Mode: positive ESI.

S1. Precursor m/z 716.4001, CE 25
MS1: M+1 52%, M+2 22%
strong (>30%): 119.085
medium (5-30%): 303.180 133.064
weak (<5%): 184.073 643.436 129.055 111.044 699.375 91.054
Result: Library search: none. No formula scored well. Small ions: 119.085 C9H11+. Retention 261 s.

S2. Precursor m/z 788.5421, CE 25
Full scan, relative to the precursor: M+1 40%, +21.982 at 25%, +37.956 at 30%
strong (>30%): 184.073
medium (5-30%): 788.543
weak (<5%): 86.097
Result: Likely the lipid PS 36:2 (C42H78NO10P, [M+H]+). Estimated probability 0.84. Retention 271 s.
Annotated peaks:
- 86.097 = C5H12N+
- 184.073 = C5H15NO4P+
- 788.543 = C42H79NO10P+ precursor

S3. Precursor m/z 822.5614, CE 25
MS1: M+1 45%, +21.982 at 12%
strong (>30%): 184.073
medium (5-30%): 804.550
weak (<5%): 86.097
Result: Likely the lipid PC 38:6;O (C46H80NO9P, [M+H]+). Estimated probability 0.88. Retention 262 s.
Annotated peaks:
- 86.097 = C5H12N+
- 184.073 = C5H15NO4P+

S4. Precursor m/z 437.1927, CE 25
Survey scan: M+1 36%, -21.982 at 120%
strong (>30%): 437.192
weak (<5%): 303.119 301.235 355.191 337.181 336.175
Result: Ion formula probably C24H30NaO6+. This scan alone may not settle the call. Estimated probability 0.89. Retention 265 s.
Structure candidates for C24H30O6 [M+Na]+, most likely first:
- CCc1ccc(C2OC3COC(c4ccc(CC)cc4)OC3C(C(O)CO)O2)cc1 9%
- Dimethyldibenzylidene sorbitol, Cc1ccc(C2OC3COC(c4ccc(C)c(C)c4)OC3C(C(O)CO)O2)cc1C 6%
- not listed 85%
Annotated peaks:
- 303.119 = C15H20NaO5+
- 337.181 = C22H25O3+
- 355.191 = C22H27O4+ loss of C2H3NaO2
- 437.192 = C24H30NaO6+ precursor

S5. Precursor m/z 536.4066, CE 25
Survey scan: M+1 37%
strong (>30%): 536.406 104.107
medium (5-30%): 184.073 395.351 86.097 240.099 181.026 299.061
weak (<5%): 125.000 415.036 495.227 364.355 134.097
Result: Tentatively the lipid LPC O-20:1 (C28H58NO6P, [M+H]+). Estimated probability 0.55. Retention 266 s.
Annotated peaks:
- 86.097 = C5H12N+
- 104.107 = C5H14NO+
- 125.000 = C2H6O4P+
- 181.026 = C5H10O5P+
- 184.073 = C5H15NO4P+
- 240.099 = C8H19NO5P+
- 536.406 = C28H59NO6P+ precursor

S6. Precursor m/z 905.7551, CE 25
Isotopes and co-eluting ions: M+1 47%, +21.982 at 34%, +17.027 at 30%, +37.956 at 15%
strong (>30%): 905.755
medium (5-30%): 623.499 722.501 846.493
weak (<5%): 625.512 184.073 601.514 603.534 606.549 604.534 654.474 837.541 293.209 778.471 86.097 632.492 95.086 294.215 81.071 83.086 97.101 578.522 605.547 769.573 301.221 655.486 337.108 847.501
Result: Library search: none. No formula scored well. Small ions: 97.101 C7H13+, 95.086 C7H11+, 86.097 C5H12N+, 83.086 C6H11+, 81.071 C6H9+. Retention 284 s.

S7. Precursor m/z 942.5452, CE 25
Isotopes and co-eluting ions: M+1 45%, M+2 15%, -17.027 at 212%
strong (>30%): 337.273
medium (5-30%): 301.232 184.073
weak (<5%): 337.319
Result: Ion formula probably C45H86NO15P2+. Another ion of the same compound would help confirm this. Retention 278 s.

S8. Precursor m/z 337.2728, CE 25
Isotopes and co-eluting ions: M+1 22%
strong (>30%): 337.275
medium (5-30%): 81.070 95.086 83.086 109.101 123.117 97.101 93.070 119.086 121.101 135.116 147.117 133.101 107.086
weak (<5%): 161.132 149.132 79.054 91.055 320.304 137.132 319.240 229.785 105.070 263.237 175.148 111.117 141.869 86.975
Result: Ion C21H37O3+, likely [M+H-H2O]+ of C21H38O4; structure open. Estimated probability 0.87. Retention 281 s.
Annotated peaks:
- 79.054 = C6H7+
- 81.070 = C6H9+
- 83.086 = C6H11+
- 91.055 = C7H7+
- 93.070 = C7H9+
- 95.086 = C7H11+
- 97.101 = C7H13+
- 105.070 = C8H9+
- 107.086 = C8H11+
- 109.101 = C8H13+
- 111.117 = C8H15+
- 119.086 = C9H11+
- 121.101 = C9H13+
- 123.117 = C9H15+
- 133.101 = C10H13+
- 135.116 = C10H15+
- 137.132 = C10H17+
- 147.117 = C11H15+
- 149.132 = C11H17+
- 161.132 = C12H17+
- 175.148 = C13H19+
- 263.237 = C18H31O+ loss of C3H6O2
- 337.275 = C21H37O3+ precursor

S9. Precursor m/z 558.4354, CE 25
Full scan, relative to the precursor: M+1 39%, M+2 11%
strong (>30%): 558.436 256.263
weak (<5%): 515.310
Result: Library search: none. Ranked ion formulas (unconfirmed): C31H60NO7+ 0.87. If right, neutral C31H59NO7, [M+H]+. Retention 261 s.

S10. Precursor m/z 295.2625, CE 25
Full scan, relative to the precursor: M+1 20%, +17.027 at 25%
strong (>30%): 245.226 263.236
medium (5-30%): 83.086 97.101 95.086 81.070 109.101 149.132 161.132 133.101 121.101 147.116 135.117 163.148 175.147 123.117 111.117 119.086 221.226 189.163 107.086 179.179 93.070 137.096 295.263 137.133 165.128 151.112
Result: Ion C19H35O2+, likely [M+H]+ of C19H34O2; structure open. Likely class: Fatty Acyls. Estimated probability 0.83. Retention 280 s.
Annotated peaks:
- 81.070 = C6H9+
- 83.086 = C6H11+
- 93.070 = C7H9+
- 95.086 = C7H11+
- 97.101 = C7H13+
- 107.086 = C8H11+
- 109.101 = C8H13+
- 111.117 = C8H15+
- 119.086 = C9H11+
- 121.101 = C9H13+
- 123.117 = C9H15+
- 133.101 = C10H13+
- 135.117 = C10H15+
- 137.096 = C9H13O+
- 137.133 = C10H17+
- 147.116 = C11H15+
- 149.132 = C11H17+
- 151.112 = C10H15O+
- 161.132 = C12H17+
- 163.148 = C12H19+
- 165.128 = C11H17O+
- 179.179 = C13H23+
- 221.226 = C16H29+ loss of C3H6O2
- 245.226 = C18H29+ loss of CH6O2
- 263.236 = C18H31O+ loss of CH4O
- 295.263 = C19H35O2+ precursor

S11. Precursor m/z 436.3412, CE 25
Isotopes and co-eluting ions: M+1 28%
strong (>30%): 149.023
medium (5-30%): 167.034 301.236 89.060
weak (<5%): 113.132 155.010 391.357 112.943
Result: Ion C26H46NO4+, likely [M+NH4]+ of C26H42O4; structure open. Likely class: Benzene and substituted derivatives. Estimated probability 0.81. Retention 270 s.
Structure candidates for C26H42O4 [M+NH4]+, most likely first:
- Dinonyl phthalate, CCCCCCCCCOC(=O)c1ccccc1C(=O)OCCCCCCCCC 10%
- dinonan-2-yl benzene-1,3-dicarboxylate, CCCCCCCC(C)OC(=O)c1cccc(C(=O)OC(C)CCCCCCC)c1 3%
- Di(2,6-dimethyl-4-heptyl) phthalate, CC(C)CC(CC(C)C)OC(=O)c1ccccc1C(=O)OC(CC(C)C)CC(C)C 3%
- not listed 84%
Annotated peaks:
- 113.132 = C8H17+
- 149.023 = C8H5O3+
- 167.034 = C8H7O4+

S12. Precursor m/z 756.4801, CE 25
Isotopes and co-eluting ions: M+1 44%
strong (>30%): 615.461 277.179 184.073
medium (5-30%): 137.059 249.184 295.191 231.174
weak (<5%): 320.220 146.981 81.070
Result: Ion formula probably C40H71NO10P+. Likely class: Glycerophospholipids. Estimated probability 0.77. Retention 272 s.
Annotated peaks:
- 137.059 = C8H9O2+
- 184.073 = C5H15NO4P+
- 231.174 = C16H23O+
- 249.184 = C16H25O2+
- 277.179 = C17H25O3+
- 295.191 = C17H27O4+

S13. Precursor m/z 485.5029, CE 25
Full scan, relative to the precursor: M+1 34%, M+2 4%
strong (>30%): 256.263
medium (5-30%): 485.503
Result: Ion formula probably C30H65N2O2+. Retention 261 s.

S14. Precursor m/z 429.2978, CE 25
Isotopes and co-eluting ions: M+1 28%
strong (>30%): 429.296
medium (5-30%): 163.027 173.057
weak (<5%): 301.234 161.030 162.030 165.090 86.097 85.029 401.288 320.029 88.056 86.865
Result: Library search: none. No formula scored well. Small ions: 86.097 C5H12N+, 85.029 C4H5O2+. Retention 267 s.

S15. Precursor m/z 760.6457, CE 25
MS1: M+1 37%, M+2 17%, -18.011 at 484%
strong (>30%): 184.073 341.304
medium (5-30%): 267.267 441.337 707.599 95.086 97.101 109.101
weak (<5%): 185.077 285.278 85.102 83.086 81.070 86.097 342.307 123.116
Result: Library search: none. No formula scored well. Small ions: 109.101 C8H13+, 97.101 C7H13+, 95.086 C7H11+. Retention 264 s.

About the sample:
Organism or sample type: Mus musculus
MS platform: Thermo Q Exactive Plus Orbitrap
Study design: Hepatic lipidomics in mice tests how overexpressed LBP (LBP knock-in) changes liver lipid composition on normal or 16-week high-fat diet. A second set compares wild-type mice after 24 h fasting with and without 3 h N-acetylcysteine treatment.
This injection: method: positive mode, reversed phase C18; material: liver; genotype: wild type; treatment: 24 h fasting, no NAC; chromatography: Reversed phase; ACQUITY UPLC CSH C18 (100 x 2.1mm,1.7um)
Project: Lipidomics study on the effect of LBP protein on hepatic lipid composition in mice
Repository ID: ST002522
